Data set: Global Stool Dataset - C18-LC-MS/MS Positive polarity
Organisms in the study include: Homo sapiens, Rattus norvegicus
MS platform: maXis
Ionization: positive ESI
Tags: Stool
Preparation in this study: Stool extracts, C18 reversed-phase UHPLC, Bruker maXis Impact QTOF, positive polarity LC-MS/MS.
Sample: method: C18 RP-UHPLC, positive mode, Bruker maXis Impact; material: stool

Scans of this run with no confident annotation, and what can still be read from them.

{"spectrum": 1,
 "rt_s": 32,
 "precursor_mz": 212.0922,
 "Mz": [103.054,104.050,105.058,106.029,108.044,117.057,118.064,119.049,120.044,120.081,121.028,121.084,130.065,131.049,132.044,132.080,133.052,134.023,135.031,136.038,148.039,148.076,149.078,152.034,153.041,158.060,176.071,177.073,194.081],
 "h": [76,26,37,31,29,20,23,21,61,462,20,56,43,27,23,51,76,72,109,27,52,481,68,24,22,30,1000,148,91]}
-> Tentatively CC(O)CNc1c(O)cccc1C(=O)O or a related isomer (C10H13NO4, [M+H]+). Class: Benzene and substituted derivatives. Confidence 0.59.
Fragment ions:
m/z 103.054 C8H7+
m/z 120.044 C7H6NO+ (C3H8O3 lost)
m/z 120.081 C8H10N+ (C2H4O4 lost)
m/z 130.065 C9H8N+ (CH6O4 lost)
m/z 132.080 C9H10N+ (CH4O4 lost)
m/z 134.023 C7H4NO2+ (C3H10O2 lost)
m/z 148.039 C8H6NO2+ (C2H8O2 lost)
m/z 148.076 C9H10NO+ (CH2O2 + H2O lost)
m/z 176.071 C10H10NO2+ (2 H2O lost)
m/z 194.081 C10H12NO3+ (H2O lost)
Chance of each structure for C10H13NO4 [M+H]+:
CC(O)CNc1cc(C(=O)O)ccc1O (17%)
CC(O)CNc1c(O)cccc1C(=O)O (10%)
CC(O)CNc1ccc(O)c(C(=O)O)c1 (in silico) (7%)
none of these (66%)

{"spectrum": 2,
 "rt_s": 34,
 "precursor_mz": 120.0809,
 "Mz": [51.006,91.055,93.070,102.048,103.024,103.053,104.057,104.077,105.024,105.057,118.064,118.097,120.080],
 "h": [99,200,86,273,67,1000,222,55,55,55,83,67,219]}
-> Ion formula C8H10N+; adduct and structure open. A better scan would help confirm this. Confidence 0.90.
Fragment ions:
m/z 91.055 C7H7+ (CH3N lost)
m/z 93.070 C7H9+ (HCN lost)
m/z 103.053 C8H7+ (NH3 lost)
m/z 120.080 precursor

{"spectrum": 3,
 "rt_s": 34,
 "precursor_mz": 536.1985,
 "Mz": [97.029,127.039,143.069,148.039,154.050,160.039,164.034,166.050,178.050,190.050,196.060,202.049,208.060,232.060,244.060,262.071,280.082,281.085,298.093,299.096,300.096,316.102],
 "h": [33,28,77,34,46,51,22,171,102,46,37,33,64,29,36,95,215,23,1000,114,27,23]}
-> Formula candidates: C22H34NO14+ (score 0.71, explains 97%). Assuming C22H34NO14+: main product ions: 298.093 C13H16NO7+, 280.082 C13H14NO6+, 262.071 C13H12NO5+, 208.060 C10H10NO4+, 190.050 C10H8NO3+, 178.050 C9H8NO3+, 166.050 C8H8NO3+, 160.039 C9H6NO2+, 154.050 C7H8NO3+, 143.069 C7H11O3+. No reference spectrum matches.

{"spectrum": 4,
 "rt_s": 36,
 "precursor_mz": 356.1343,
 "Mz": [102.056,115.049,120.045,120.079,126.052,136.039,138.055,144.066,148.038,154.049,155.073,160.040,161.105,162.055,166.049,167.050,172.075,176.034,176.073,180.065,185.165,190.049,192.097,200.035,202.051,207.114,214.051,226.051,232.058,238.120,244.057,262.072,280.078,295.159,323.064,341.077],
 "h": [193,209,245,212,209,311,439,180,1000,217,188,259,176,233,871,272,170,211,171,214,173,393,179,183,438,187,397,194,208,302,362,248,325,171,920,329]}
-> Losses from the precursor: C6H12O6 to 176.073. Fragments with one fitting formula: 102.056 C4H8NO2+. No confident formula. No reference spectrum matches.

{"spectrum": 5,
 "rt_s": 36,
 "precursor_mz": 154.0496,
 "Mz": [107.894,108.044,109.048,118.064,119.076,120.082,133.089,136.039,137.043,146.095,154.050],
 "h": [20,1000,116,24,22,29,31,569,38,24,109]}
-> C7H8NO3+; most likely C7H7NO3 as [M+H]+. No structure assigned. A better scan would help confirm this. Confidence 0.86.
Fragment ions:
m/z 108.044 C6H6NO+ (CH2O2 lost)
m/z 136.039 C7H6NO2+ (H2O lost)
m/z 154.050 precursor

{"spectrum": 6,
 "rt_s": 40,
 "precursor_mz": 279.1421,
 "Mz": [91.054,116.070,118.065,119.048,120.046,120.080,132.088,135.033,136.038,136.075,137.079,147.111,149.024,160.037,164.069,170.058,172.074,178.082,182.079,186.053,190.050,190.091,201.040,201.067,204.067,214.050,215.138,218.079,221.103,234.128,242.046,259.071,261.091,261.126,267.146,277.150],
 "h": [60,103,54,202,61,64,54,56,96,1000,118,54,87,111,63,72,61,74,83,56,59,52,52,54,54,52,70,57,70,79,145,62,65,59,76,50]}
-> Fragments with one fitting formula: 116.070 C5H10NO2+, 91.054 C7H7+. No confident formula. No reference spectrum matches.

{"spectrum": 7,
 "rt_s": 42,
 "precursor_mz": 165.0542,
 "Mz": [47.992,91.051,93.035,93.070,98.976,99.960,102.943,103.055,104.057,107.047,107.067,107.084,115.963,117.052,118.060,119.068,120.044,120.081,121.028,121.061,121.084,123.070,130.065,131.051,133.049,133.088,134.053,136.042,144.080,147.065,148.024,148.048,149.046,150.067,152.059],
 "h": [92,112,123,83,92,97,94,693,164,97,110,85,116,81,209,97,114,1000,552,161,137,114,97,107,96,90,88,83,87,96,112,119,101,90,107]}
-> Fragments with one fitting formula: 130.065 C9H8N+, 119.068 C5H11O3+, 93.070 C7H9+. No confident formula. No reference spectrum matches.

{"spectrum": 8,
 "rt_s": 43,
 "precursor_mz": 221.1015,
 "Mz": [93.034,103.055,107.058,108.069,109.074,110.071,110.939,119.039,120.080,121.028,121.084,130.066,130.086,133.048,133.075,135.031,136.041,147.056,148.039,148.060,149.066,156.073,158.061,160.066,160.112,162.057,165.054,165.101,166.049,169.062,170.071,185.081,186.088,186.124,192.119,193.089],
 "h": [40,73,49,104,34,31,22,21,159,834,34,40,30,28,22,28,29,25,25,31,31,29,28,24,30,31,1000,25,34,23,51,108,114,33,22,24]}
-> Losses from the precursor: 2 H2O to 185.081. Formula candidates: C10H13N4O2+ (score 0.09, explains 79%). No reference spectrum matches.

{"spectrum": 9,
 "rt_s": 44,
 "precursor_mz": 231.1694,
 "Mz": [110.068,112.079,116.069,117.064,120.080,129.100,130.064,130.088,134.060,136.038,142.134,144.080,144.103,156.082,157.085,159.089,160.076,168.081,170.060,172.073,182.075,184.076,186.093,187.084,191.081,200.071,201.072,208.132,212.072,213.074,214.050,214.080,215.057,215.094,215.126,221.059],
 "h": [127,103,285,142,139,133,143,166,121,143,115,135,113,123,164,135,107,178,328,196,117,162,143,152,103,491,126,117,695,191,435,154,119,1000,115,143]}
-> Tentative composition C11H23N2O3+. A better scan would help confirm this. Much of the strong signal is not assigned to this ion.

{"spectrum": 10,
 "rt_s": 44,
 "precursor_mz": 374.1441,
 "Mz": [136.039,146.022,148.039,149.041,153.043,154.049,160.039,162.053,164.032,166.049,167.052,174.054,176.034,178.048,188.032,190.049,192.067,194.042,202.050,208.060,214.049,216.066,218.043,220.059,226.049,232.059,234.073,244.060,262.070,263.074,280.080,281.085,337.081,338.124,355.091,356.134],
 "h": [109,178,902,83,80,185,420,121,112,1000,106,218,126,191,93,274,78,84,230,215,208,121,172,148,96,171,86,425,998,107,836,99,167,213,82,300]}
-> Probably not a sample metabolite as such: calcium adduct ion, CaC13H29NO7Na+. Confidence 0.65.

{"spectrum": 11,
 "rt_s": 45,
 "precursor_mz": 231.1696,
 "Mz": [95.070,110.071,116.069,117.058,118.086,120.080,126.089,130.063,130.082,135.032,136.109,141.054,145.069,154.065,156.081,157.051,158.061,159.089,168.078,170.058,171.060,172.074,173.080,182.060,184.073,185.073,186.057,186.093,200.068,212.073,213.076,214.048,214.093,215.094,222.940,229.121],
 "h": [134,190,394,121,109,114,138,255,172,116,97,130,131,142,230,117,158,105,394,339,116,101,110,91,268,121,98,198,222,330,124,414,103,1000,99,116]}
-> Tentative composition C11H23N2O3+. A better scan would help confirm this. Much of the strong signal is not assigned to this ion.

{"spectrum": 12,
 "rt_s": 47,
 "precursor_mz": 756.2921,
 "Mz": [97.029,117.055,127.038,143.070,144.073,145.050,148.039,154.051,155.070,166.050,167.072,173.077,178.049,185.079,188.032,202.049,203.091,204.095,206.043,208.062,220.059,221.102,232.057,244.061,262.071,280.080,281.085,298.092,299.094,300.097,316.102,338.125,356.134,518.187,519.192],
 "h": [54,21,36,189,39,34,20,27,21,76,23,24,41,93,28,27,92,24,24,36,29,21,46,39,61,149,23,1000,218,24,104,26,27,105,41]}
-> Tentative composition C31H50NO20+. Confidence 0.50.
Fragment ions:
m/z 97.029 C5H5O2+
m/z 143.070 C7H11O3+
m/z 166.050 C8H8NO3+
m/z 178.049 C9H8NO3+
m/z 185.079 C9H13O4+
m/z 203.091 C9H15O5+
m/z 262.071 C13H12NO5+
m/z 280.080 C13H14NO6+
m/z 298.092 C13H16NO7+
m/z 316.102 C13H18NO8+
m/z 518.187 C22H32NO13+

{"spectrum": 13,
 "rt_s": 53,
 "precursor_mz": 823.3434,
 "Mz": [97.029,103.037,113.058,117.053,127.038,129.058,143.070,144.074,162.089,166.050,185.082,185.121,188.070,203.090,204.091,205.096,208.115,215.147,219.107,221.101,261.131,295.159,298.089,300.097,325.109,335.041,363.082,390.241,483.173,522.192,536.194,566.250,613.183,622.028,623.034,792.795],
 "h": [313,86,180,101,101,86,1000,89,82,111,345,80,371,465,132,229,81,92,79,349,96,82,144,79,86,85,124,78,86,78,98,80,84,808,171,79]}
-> Fragments with one fitting formula: 117.053 C5H9O3+, 103.037 C4H7O3+. No confident formula. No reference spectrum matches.

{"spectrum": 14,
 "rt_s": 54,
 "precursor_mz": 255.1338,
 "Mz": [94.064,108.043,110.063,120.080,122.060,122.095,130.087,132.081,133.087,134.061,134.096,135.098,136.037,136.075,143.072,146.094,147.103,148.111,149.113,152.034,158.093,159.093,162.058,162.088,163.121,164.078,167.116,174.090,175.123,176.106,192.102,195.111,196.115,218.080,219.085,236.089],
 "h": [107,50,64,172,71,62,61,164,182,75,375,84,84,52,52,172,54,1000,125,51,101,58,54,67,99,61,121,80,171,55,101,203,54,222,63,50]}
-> Tentative composition C12H19N2O4+. A better scan would help confirm this. Confidence 0.74.
Fragment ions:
m/z 94.064 C6H8N+
m/z 108.043 C6H6NO+
m/z 120.080 C8H10N+
m/z 122.060 C7H8NO+
m/z 122.095 C8H12N+
m/z 132.081 C9H10N+
m/z 133.087 C6H13O3+
m/z 134.061 C8H8NO+
m/z 134.096 C9H12N+
m/z 136.037 C7H6NO2+
m/z 136.075 C8H10NO+
m/z 146.094 C10H12N+
m/z 148.111 C10H14N+
m/z 152.034 C7H6NO3+
m/z 163.121 C10H15N2+ (C2H4O4 lost)
m/z 167.116 C9H15N2O+ (C3H4O3 lost)
m/z 174.090 C11H12NO+ (CH7NO3 lost)
m/z 175.123 C11H15N2+ (CH4O4 lost)
m/z 176.106 C11H14NO+ (CH5NO3 lost)
m/z 192.102 C11H14NO2+ (CH5NO2 lost)
m/z 195.111 C10H15N2O2+ (C2H4O2 lost)

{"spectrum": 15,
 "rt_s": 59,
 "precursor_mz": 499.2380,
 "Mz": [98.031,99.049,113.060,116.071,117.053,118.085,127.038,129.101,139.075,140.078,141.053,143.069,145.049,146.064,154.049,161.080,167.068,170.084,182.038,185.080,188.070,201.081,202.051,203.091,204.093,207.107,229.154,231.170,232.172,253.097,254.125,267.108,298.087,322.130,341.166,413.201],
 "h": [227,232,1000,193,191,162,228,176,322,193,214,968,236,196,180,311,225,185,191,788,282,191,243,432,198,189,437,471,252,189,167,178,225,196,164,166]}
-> Fragments with one fitting formula: 118.085 C5H12NO2+, 117.053 C5H9O3+, 116.071 C5H10NO2+. No confident formula. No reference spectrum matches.

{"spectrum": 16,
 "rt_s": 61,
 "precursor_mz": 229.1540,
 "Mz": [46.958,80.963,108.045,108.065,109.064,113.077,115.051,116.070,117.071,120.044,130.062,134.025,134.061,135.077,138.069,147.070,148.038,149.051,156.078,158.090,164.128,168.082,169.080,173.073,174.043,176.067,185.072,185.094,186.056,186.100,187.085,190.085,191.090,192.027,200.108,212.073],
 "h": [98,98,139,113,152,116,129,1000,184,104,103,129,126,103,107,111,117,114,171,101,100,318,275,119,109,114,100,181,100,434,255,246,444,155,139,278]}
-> Tentative composition C11H21N2O3+. A better scan would help confirm this.
